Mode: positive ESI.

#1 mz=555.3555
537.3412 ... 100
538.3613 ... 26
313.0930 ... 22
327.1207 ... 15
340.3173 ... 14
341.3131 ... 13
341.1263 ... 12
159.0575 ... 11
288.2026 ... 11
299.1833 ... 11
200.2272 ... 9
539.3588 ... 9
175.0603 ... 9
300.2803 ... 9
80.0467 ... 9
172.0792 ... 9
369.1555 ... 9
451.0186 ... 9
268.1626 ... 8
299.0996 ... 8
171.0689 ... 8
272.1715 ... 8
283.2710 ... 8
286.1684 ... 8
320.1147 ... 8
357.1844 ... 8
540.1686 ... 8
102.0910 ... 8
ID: Tentatively CCCCCCCCCC(CC(=O)O)OC(=O)CC(CCCCCCC)OC1OC(C)C(O)C(O)C1O or a related isomer (C28H52O9, [M+Na]+). This scan alone may not settle the call. Retention 6.0 min.
Possible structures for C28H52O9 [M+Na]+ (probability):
- 34% CCCCCCCCCC(CC(=O)O)OC(=O)CC(CCCCCCC)OC1OC(C)C(O)C(O)C1O
- 11% CCCCCCCCCC(CC(=O)OC(CCCCCCC)CC(=O)O)OC1OC(C)C(O)C(O)C1O
- 55% none of these
Peaks:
- 175.0603 C7H11O5+
- 313.0930 C12H18NaO8+
- 357.1844 C16H30NaO7+
- 369.1555 C16H26NaO8+
- 537.3412 C28H50NaO8+ (loss of H2O)

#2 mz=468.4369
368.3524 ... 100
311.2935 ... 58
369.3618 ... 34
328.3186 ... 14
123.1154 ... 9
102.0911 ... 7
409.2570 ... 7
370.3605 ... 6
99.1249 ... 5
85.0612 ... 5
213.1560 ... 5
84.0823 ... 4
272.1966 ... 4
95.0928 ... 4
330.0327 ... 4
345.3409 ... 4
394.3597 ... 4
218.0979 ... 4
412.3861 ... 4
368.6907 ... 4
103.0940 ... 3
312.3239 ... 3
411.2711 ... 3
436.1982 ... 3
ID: [M+H]+ of C29H57NO3; probably CCCCCCCCCCCCCCCCCC(=O)OCCN1C(C)(C)CC(O)CC1(C)C or a near isomer. Class: Fatty Acyls. Retention 6.1 min.
Possible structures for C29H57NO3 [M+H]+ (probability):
- 73% CCCCCCCCCCCCCCCCCC(=O)OCCN1C(C)(C)CC(O)CC1(C)C
- 27% none of these
Peaks:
- 84.0823 C5H10N+
- 102.0911 C5H12NO+
- 123.1154 C9H15+
- 311.2935 C20H39O2+
- 328.3186 C20H42NO2+
- 368.3524 C23H46NO2+

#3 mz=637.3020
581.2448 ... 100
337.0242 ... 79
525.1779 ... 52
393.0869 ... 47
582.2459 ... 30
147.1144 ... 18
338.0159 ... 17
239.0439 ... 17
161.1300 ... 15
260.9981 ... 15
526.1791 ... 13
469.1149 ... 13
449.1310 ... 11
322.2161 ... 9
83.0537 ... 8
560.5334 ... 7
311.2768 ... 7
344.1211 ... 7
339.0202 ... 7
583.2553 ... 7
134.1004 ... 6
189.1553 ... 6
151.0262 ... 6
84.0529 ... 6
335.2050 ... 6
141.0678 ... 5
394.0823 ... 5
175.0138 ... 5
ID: Ion formula probably C33H51O8P2+. Retention 6.3 min.
Possible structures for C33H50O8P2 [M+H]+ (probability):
- 47% CC(C)(C)c1ccc(OP2(=O)OCC3(CO2)COP(=O)(Oc2ccc(C(C)(C)C)cc2C(C)(C)C)OC3)c(C(C)(C)C)c1
- 53% none of these
Peaks:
- 141.0678 C4H14O3P+
- 175.0138 C6H8O4P+
- 311.2768 C23H35+
- 393.0869 C15H23O8P2+
- 469.1149 C21H27O8P2+
- 525.1779 C25H35O8P2+
- 581.2448 C29H43O8P2+ (loss of C4H8)
- 583.2553 C29H45O8P2+ (loss of C4H6)

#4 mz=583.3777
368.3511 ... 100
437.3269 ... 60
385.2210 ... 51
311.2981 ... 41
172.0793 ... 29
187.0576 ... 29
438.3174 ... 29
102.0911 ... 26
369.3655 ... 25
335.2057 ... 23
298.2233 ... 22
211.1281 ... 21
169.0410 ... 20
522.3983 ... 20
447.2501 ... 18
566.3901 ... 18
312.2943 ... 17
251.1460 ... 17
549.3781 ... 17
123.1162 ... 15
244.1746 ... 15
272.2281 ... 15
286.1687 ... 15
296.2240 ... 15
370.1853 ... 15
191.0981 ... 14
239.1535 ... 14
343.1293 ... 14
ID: Ion formula probably C30H56NaO9+. This scan alone may not settle the call. Retention 6.4 min.

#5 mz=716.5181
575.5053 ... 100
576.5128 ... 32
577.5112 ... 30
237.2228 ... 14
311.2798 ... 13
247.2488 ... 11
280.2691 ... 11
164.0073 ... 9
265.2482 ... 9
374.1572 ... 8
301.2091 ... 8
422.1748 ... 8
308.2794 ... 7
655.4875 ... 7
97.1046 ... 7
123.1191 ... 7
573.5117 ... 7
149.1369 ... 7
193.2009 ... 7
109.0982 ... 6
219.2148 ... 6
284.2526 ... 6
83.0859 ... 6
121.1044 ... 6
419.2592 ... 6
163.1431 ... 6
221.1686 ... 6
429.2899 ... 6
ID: Likely the lipid PE 34:2 (C39H74NO8P, [M+H]+). Retention 6.4 min.
Peaks:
- 83.0859 C6H11+
- 237.2228 C16H29O+
- 575.5053 C37H67O4+

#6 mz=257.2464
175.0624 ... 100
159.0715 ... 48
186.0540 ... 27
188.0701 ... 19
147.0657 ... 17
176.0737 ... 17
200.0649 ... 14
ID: Ion formula probably C16H33O2+. This scan alone may not settle the call. Some main peaks are unassigned, so the spectrum may be mixed. Retention 6.5 min.

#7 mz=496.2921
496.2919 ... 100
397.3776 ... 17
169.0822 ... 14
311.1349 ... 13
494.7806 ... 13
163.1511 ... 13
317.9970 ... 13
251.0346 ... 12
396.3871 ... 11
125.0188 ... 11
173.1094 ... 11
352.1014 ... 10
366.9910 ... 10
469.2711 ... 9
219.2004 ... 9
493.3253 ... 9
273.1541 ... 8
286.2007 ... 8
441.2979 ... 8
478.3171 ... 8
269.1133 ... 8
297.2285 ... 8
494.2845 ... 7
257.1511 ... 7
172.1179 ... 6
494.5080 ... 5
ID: Ion formula probably C28H44NNaO3P+. Another ion of the same compound would help confirm this. Retention 6.5 min.

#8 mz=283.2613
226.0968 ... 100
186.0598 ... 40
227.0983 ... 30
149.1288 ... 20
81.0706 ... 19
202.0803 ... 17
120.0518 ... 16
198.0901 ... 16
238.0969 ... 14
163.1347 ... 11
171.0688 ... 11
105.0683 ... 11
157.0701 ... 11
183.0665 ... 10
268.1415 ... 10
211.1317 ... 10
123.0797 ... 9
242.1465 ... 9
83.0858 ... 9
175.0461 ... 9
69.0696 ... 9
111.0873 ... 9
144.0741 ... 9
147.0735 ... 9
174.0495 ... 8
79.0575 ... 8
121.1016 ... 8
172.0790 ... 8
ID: Ion formula probably C18H35O2+. This scan alone may not settle the call. Some main peaks are unassigned, so the spectrum may be mixed. Retention 6.6 min.

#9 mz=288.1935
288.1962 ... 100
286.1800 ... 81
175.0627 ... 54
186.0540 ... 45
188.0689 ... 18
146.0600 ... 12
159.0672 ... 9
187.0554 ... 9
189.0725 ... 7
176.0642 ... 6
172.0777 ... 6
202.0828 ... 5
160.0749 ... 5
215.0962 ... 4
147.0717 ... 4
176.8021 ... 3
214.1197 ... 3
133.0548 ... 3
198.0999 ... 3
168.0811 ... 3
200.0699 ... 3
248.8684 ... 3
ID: Ion formula probably C18H26NO2+. Retention 6.6 min.

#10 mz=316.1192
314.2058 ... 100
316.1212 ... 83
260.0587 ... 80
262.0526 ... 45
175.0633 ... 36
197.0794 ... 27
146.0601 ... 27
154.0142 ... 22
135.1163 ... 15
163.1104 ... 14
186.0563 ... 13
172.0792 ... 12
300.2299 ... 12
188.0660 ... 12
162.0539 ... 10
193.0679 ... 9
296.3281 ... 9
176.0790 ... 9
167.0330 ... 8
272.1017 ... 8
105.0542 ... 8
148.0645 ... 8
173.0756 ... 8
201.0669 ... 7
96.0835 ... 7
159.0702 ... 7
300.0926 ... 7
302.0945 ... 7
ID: Ion formula probably C17H19ClN3O+. Retention 7.0 min.

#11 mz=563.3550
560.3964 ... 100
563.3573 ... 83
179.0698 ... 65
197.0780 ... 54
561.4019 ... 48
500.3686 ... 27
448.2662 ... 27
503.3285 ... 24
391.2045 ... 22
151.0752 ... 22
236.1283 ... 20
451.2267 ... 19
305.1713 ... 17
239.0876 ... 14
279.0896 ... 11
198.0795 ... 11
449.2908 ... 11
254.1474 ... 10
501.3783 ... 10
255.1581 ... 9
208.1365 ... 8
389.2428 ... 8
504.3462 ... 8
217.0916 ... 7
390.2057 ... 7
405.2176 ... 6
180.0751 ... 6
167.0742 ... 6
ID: Ion formula probably C30H52NaO8+. Retention 7.0 min.
Peaks:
- 151.0752 C9H11O2+
- 197.0780 C8H14NaO4+
- 279.0896 C14H15O6+
- 391.2045 C20H32NaO6+
- 451.2267 C22H36NaO8+
- 503.3285 C28H48NaO6+ (loss of C2H4O2)
- 563.3573 C30H52NaO8+ precursor

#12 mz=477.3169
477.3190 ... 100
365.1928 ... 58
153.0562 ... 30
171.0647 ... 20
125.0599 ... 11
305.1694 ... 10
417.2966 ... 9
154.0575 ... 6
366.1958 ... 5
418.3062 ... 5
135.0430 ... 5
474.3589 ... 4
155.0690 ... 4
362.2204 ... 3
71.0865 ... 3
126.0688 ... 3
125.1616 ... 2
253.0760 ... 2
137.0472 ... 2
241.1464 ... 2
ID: C26H46NaO6+; most likely C26H46O6 as [M+Na]+. No structure assigned. Retention 7.1 min.
Possible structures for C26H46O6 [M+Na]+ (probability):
- 6% CCCCC(CC)COC(=O)C1CCC(OC(C)=O)CC1C(=O)OCC(CC)CCCC (in silico)
- 4% CCCCC(CC)COC(=O)C1CC(OC(C)=O)CC(C(=O)OCC(CC)CCCC)C1 (in silico)
- 90% none of these
Peaks:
- 71.0865 C5H11+
- 125.0599 C7H9O2+
- 153.0562 C8H9O3+
- 305.1694 C16H26NaO4+
- 365.1928 C18H30NaO6+
- 417.2966 C24H42NaO4+ (loss of C2H4O2)
- 477.3190 C26H46NaO6+ precursor

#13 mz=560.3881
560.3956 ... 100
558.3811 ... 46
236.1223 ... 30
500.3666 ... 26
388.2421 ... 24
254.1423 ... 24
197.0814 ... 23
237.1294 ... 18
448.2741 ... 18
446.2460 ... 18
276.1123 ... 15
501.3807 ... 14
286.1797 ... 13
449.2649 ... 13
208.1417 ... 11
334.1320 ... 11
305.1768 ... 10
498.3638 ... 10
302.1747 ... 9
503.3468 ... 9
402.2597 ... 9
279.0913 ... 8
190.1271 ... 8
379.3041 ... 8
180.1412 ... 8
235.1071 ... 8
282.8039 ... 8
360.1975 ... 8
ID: Ion formula probably C31H55NNaO6+. This scan alone may not settle the call. Retention 7.1 min.
Peaks:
- 197.0814 C10H13O4+
- 237.1294 C17H17O+
- 305.1768 C18H25O4+
- 379.3041 C20H43O6+
- 388.2421 C21H35NNaO4+
- 402.2597 C22H37NNaO4+
- 446.2460 C23H37NNaO6+
- 500.3666 C29H51NNaO4+ (loss of C2H4O2)
- 560.3956 C31H55NNaO6+ precursor

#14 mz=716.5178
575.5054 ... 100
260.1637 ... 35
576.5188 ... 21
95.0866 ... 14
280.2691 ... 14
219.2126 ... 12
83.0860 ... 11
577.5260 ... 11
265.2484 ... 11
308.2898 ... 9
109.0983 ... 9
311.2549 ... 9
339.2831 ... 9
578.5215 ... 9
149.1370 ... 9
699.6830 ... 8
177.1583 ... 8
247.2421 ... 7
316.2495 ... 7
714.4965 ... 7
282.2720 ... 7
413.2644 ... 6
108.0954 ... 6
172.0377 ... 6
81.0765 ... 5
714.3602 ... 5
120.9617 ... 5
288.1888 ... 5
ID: Likely the lipid PE 34:2 (C39H74NO8P, [M+H]+). Retention 7.1 min.
Peaks:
- 83.0860 C6H11+
- 95.0866 C7H11+
- 219.2126 C16H27+
- 247.2421 C18H31+
- 260.1637 C16H22NO2+
- 311.2549 C19H35O3+
- 316.2495 C17H34NO4+
- 413.2644 C19H42O7P+
- 575.5054 C37H67O4+

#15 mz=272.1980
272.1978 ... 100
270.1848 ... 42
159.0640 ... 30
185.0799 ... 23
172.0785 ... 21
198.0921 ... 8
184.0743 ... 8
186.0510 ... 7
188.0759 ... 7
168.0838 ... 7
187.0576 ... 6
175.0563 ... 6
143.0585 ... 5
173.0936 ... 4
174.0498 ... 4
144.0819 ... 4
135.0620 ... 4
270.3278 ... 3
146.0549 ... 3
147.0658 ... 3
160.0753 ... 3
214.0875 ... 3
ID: Ion formula probably C18H26NO+. Retention 7.2 min.

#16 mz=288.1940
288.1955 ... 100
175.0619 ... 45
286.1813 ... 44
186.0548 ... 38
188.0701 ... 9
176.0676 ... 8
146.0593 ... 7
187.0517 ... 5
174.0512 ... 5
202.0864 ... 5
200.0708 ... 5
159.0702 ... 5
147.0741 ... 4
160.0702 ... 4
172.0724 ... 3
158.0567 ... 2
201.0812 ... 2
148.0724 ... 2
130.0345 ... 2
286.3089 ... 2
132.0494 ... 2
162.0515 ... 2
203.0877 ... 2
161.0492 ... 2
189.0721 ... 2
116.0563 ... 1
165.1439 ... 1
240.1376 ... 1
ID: Ion formula probably C18H26NO2+. This scan alone may not settle the call. Retention 7.3 min.

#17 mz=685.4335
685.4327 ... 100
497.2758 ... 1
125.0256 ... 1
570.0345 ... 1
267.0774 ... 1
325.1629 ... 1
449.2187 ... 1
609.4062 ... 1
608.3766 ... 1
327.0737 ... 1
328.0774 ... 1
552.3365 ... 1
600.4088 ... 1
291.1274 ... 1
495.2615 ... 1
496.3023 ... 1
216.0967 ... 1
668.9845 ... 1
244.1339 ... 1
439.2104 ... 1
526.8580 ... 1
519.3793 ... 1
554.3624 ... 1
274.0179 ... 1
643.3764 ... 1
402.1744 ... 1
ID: Ion formula probably C42H63NaO4P+. Another ion of the same compound would help confirm this. Retention 7.4 min.
Peaks:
- 327.0737 C16H17NaO4P+
- 685.4327 C42H63NaO4P+ precursor

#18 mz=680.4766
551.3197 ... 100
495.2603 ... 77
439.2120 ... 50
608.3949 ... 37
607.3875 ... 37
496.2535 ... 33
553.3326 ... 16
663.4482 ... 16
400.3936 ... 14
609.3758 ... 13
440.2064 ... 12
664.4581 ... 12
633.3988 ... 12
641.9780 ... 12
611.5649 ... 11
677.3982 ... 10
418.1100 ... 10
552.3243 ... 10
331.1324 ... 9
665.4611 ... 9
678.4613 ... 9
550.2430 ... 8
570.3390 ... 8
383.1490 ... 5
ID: Ion formula probably C42H67NO4P+. This scan alone may not settle the call. Retention 7.4 min.

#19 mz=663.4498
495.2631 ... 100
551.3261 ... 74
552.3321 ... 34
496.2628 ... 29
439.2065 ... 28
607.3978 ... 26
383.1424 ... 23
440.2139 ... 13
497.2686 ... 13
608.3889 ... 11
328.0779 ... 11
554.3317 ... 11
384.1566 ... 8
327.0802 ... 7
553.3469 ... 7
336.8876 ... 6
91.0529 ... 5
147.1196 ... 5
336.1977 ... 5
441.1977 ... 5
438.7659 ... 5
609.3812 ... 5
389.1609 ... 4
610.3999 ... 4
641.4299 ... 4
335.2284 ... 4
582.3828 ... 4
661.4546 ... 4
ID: Likely Tris(2,4-di-tert-butylphenyl)phosphate, CC(C)(C)c1ccc(OP(=O)(Oc2ccc(C(C)(C)C)cc2C(C)(C)C)Oc2ccc(C(C)(C)C)cc2C(C)(C)C)c(C(C)(C)C)c1 (C42H63O4P, [M+H]+). Class: Organic phosphoric acids and derivatives. Retention 7.5 min.
Possible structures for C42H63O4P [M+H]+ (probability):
- 80% Tris(2,4-di-tert-butylphenyl)phosphate, CC(C)(C)c1ccc(OP(=O)(Oc2ccc(C(C)(C)C)cc2C(C)(C)C)Oc2ccc(C(C)(C)C)cc2C(C)(C)C)c(C(C)(C)C)c1
- 20% none of these
Peaks:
- 91.0529 C7H7+
- 383.1424 C22H24O4P+
- 439.2065 C26H32O4P+
- 495.2631 C30H40O4P+
- 551.3261 C34H48O4P+
- 553.3469 C34H50O4P+
- 607.3978 C38H56O4P+ (loss of C4H8)

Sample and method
Organism: Pseudomonas aeruginosa
MS platform: microTOF LC
Genotype: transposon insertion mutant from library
Extract: ethyl acetate/methanol
Strain: PA14
Data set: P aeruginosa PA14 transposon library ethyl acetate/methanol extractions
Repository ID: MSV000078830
